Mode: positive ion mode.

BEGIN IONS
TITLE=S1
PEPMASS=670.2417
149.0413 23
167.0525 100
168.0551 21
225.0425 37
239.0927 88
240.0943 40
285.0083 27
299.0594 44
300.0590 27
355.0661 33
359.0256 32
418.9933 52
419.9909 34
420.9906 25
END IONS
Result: Likely siloxane background ion. RT = 535 s

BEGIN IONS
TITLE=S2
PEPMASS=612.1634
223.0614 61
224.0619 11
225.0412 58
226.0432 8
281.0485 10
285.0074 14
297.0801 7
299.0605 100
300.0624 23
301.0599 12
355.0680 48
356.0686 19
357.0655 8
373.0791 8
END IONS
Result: Likely siloxane background ion. RT = 535 s

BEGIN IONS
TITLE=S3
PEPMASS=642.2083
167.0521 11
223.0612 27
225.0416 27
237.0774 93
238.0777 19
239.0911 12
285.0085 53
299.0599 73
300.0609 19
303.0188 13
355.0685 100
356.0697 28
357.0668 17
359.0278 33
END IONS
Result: Likely siloxane background ion. RT = 534 s

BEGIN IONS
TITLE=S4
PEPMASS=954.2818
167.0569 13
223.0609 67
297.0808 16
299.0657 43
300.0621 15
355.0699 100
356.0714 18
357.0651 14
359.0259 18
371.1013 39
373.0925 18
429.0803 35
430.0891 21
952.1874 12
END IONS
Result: Likely siloxane background ion. RT = 549 s

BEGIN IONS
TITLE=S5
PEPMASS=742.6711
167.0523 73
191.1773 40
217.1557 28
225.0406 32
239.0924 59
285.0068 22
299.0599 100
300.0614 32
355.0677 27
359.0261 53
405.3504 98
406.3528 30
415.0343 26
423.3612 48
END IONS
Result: Ion C48H88NO4+, likely [M+NH4]+ of C48H84O4; structure open. Some main peaks are unassigned, so the spectrum may be mixed. RT = 547 s

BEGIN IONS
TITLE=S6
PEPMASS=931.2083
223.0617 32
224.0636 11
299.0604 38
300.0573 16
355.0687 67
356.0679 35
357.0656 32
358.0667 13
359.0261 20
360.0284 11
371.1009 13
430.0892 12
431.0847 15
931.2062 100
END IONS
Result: Likely siloxane background ion. RT = 549 s

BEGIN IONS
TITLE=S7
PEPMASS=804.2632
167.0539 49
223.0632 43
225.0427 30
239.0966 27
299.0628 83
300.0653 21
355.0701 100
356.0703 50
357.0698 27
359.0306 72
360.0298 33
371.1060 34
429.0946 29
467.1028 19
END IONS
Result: Likely siloxane background ion. RT = 542 s

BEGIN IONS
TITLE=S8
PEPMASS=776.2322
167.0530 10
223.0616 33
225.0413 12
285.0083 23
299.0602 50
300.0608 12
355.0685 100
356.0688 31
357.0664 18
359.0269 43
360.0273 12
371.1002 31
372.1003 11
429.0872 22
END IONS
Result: Likely siloxane background ion. RT = 542 s

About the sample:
Acquired on: maXis
Run details: run type: blank; method: C18 reversed phase LC, maXis Q-TOF, ESI positive
Data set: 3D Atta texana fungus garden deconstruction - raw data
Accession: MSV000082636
